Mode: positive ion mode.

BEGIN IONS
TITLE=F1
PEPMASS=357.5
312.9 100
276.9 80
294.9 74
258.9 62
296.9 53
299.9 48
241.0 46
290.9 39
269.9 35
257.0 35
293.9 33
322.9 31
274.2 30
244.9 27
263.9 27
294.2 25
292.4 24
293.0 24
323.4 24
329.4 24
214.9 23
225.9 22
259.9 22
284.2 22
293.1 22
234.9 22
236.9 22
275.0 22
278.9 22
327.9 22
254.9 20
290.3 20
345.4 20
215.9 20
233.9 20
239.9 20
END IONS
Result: Reads as inorganic or metal-containing ion. Estimated probability 0.65. Elutes at 1.3 min.

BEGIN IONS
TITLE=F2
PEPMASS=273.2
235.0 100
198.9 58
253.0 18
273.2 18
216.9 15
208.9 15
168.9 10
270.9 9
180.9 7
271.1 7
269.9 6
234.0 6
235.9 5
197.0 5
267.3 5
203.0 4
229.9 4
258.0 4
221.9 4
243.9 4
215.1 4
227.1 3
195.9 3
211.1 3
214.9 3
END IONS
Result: Reads as inorganic or metal-containing ion. Estimated probability 0.80. Elutes at 2.1 min.

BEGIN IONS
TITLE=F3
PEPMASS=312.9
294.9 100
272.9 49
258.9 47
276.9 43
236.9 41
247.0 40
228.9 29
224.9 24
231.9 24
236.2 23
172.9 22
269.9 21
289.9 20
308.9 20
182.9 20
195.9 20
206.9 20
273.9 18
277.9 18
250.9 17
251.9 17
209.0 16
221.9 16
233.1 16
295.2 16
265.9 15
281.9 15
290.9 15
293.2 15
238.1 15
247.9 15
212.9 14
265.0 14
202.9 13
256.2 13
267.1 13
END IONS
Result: Reads as inorganic or metal-containing ion. Estimated probability 0.65. Elutes at 2.2 min.

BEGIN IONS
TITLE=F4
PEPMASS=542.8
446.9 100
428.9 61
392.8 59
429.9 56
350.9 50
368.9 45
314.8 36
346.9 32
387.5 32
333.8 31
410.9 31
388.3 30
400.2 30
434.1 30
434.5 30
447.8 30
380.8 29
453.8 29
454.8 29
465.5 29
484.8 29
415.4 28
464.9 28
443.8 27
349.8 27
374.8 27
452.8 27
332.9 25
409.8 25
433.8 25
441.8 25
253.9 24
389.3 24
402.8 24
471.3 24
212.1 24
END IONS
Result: Reads as inorganic or metal-containing ion. Estimated probability 0.65. Elutes at 1.3 min.

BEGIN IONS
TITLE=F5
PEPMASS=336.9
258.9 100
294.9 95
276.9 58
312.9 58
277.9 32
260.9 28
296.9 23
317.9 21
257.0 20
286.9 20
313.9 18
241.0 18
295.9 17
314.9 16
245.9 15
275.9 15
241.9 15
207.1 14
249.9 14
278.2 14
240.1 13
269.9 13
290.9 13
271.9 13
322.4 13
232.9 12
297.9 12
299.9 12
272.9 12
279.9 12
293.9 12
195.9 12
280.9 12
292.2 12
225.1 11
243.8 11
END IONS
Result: Reads as inorganic or metal-containing ion. Estimated probability 0.65. Elutes at 1.4 min.

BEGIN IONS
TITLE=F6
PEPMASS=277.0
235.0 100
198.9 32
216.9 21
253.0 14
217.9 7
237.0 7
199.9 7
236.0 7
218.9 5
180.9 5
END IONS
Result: Reads as inorganic or metal-containing ion. Estimated probability 0.80. Elutes at 1.8 min.

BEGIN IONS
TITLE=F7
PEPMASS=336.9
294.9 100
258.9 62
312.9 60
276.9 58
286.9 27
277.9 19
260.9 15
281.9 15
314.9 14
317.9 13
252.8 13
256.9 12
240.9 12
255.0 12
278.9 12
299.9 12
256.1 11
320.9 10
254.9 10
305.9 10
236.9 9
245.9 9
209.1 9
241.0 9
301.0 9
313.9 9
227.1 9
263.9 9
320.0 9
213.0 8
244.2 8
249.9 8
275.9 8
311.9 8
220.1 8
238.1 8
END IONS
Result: Reads as inorganic or metal-containing ion. Estimated probability 0.65. Elutes at 2.5 min.

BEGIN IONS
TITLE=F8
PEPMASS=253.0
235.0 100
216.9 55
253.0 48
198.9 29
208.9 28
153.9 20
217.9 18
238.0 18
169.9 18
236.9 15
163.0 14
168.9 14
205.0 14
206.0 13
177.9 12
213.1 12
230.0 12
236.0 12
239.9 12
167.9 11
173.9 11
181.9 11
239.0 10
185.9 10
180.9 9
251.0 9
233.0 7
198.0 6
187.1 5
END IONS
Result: Reads as inorganic or metal-containing ion. Estimated probability 0.65. Elutes at 1.6 min.

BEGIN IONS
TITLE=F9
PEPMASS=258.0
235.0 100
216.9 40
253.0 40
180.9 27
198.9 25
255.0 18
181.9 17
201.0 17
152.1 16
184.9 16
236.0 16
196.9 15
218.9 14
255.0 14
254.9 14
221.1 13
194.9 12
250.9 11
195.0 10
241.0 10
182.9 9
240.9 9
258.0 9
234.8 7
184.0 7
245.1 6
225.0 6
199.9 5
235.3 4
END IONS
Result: Reads as inorganic or metal-containing ion. Estimated probability 0.65. Elutes at 3.1 min.

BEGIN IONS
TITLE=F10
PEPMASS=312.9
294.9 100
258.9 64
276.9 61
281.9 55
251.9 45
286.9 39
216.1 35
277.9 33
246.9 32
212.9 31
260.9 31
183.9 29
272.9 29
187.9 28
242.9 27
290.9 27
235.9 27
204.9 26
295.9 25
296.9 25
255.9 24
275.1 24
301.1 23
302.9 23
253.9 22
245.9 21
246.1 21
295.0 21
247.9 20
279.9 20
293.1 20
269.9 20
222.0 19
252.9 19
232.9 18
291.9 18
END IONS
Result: Reads as inorganic or metal-containing ion. Estimated probability 0.65. Elutes at 1.4 min.

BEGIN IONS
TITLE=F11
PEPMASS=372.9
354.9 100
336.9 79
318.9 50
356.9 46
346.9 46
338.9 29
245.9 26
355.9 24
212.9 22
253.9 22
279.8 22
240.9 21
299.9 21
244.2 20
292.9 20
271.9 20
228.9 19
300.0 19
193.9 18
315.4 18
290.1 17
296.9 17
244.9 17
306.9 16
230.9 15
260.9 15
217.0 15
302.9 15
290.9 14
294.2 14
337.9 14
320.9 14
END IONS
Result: Reads as inorganic or metal-containing ion. Estimated probability 0.65. Elutes at 1.7 min.

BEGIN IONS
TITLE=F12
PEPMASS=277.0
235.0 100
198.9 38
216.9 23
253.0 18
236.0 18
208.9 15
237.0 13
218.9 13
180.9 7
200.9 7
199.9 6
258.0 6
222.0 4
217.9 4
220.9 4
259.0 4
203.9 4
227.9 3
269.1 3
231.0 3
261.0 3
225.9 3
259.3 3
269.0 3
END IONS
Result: Reads as inorganic or metal-containing ion. Estimated probability 0.80. Elutes at 2.4 min.

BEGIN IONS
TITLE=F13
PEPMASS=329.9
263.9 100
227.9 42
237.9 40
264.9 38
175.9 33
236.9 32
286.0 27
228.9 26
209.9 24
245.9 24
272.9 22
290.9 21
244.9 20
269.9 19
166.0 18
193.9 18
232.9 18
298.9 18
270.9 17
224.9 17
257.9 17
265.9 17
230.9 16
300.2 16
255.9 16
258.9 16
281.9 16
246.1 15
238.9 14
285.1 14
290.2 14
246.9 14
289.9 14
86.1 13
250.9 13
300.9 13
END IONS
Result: Reads as inorganic or metal-containing ion. Estimated probability 0.65. Elutes at 2.1 min.

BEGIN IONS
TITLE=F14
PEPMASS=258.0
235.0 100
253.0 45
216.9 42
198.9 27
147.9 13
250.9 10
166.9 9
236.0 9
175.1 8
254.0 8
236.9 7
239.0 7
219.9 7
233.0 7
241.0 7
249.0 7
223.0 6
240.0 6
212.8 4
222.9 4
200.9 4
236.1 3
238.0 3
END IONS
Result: Reads as inorganic or metal-containing ion. Estimated probability 0.65. Elutes at 1.1 min.

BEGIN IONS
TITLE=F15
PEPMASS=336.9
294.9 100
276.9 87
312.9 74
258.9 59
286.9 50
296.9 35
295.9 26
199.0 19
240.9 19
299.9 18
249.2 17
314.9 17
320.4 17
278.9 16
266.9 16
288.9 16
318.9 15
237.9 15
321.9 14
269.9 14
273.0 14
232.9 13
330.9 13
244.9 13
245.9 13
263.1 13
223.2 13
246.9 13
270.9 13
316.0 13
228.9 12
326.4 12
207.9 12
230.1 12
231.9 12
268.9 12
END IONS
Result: Reads as inorganic or metal-containing ion. Estimated probability 0.65. Elutes at 2.0 min.

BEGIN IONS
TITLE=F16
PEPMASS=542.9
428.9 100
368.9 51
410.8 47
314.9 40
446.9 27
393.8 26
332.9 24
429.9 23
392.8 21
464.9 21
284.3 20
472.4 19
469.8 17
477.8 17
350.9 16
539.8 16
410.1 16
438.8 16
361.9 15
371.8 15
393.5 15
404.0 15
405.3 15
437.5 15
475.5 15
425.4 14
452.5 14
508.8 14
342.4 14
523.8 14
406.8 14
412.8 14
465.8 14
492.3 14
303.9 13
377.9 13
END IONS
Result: Reads as inorganic or metal-containing ion. Estimated probability 0.65. Elutes at 1.8 min.

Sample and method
Source: Cyanobacteria
MS platform: microTOF LC
Study design: Extracts of freshwater cyanobacteria strains from a culture collection were profiled by LC-MS. Crude extracts and selected fractions (75% and 100% MeOH) after C8 chromatography were analysed. No explicit comparison is designed.
Preparation in this study: Crude extracts and 75% and 100% MeOH fractions after C8 chromatography; analysed by LC-MS on a microTOF LC instrument.
This injection: setting: freshwater; material: culture extract; method: microTOF LC
Project: Freshwater Cyanobacteria Crudes and Fractions University of Hawaii at Manoa
Accession: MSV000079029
